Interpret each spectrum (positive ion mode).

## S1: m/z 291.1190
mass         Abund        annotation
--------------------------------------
255.098      2
209.092      2
191.103      4
173.092      10           C7H13N2O3+ (loss of C4H6O4)
128.070      100          C6H10NO2+ (loss of C5H9NO5)
101.023      6            C4H5O3+ (loss of C7H14N2O4)
100.075      2
84.081       2
82.065       13           C5H8N+
73.028       2
What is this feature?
[M+H]+ of C11H18N2O7; best candidate, uncertain: N-succinyl-LL-2,6-diaminopimelic acid, NC(CCCC(NC(=O)CCC(=O)O)C(=O)O)C(=O)O. Class: Carboxylic acids and derivatives. Observed at 1.1 min.
Ranked candidates for C11H18N2O7 [M+H]+: N-succinyl-LL-2,6-diaminopimelic acid, NC(CCCC(NC(=O)CCC(=O)O)C(=O)O)C(=O)O: 0.68; none of these: 0.32

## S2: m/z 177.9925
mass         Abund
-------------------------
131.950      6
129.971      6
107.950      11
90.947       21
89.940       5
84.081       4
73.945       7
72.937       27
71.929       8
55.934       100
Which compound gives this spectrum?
Likely inorganic or metal-containing ion. Observed at 1.2 min.

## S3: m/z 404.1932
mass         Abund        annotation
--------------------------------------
253.094      11           C10H13N4O4+ (loss of C9H13NO)
249.124      7            C13H17N2O3+ (loss of C6H9N3O2)
243.109      18           C9H15N4O4+ (loss of C10H11NO)
225.099      20           C9H13N4O3+ (loss of C10H13NO2)
197.103      16           C8H13N4O2+
156.077      45           C6H10N3O2+
134.096      100          C9H12N+
124.087      20           C6H10N3+
110.071      22           C5H8N3+
95.060       8            C5H7N2+
What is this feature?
[M+H]+ of C19H25N5O5; a weak lead is CNC(Cc1ccccc1)C(=O)NC(CNC(Cc1c[nH]cn1)C(=O)O)C(=O)O or something close to it. Class: Carboxylic acids and derivatives. Observed at 1.1 min.
Ranked candidates for C19H25N5O5 [M+H]+: CNC(Cc1ccccc1)C(=O)NC(CNC(Cc1c[nH]cn1)C(=O)O)C(=O)O: 0.68; none of these: 0.32

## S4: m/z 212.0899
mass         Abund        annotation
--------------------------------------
212.091      49           precursor
153.074      100
152.070      34           C8H10NO2+ (loss of H5NaO2)
135.063      60
134.060      27           C8H8NO+ (loss of H7NaO3)
130.050      24           C5H8NO3+ (loss of C3H7NaO)
84.044       64           C4H6NO+ (loss of C4H9NaO3)
83.049       31           C5H7O+ (loss of C3H8NNaO3)
71.068       16
70.065       47           C4H8N+ (loss of C4H7NaO4)
What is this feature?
The ion is C8H15NNaO4+. This ion alone may not settle the call. Observed at 1.3 min.

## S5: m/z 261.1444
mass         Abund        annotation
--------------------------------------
156.066      5            C7H10NO3+ (loss of C4H11NO2)
148.060      11           C5H10NO4+ (loss of C6H11NO)
130.050      24           C5H8NO3+ (loss of C6H13NO2)
128.071      3
120.081      6            C8H10N+ (loss of C3H11NO5)
102.055      4            C4H8NO2+ (loss of C7H13NO3)
90.055       3
86.096       100          C5H12N+ (loss of C6H9NO5)
84.044       20           C4H6NO+ (loss of C7H15NO4)
70.065       2
What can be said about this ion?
[M+H]+ of C11H20N2O5; probably Leu-Glu, CC(C)CC(N)C(=O)NC(CCC(=O)O)C(=O)O or a near isomer. Class: Carboxylic acids and derivatives. Observed at 1.3 min.
Ranked candidates for C11H20N2O5 [M+H]+: Leu-Glu, CC(C)CC(N)C(=O)NC(CCC(=O)O)C(=O)O: 0.87; none of these: 0.13

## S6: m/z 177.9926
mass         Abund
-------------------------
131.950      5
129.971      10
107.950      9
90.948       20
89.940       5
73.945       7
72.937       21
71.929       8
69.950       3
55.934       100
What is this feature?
Likely inorganic or metal-containing ion. Observed at 1.3 min.

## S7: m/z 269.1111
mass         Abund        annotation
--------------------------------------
269.112      69           precursor
194.043      68           C7H9NNaO4+ (loss of C3H9NO)
181.095      28           C7H14N2NaO2+ (loss of C3H4O3)
164.082      100
152.032      27           C5H7NNaO3+ (loss of C5H11NO2)
116.071      49           C5H10NO2+ (loss of C5H8NNaO3)
110.071      58
84.044       15           C4H6NO+ (loss of C6H12NNaO4)
71.049       14           C4H7O+ (loss of C6H11N2NaO4)
70.065       98           C4H8N+ (loss of C6H10NNaO5)
What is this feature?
Ion C10H18N2NaO5+, likely [M+Na]+ of C10H18N2O5; structure open. Class: Carboxylic acids and derivatives. This ion alone may not settle the call. Observed at 1.3 min.

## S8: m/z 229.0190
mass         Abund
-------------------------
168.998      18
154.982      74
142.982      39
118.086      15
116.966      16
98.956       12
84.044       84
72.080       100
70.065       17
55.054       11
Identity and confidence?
Precursor loses C2H4O2 to 168.998. No confident formula. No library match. Observed at 1.3 min.

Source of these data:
Species: Amycolatopsis japonicum
Acquired on: Orbitrap ID-X
Preparation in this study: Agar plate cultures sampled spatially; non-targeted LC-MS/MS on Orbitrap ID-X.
Setting: agar plate
Data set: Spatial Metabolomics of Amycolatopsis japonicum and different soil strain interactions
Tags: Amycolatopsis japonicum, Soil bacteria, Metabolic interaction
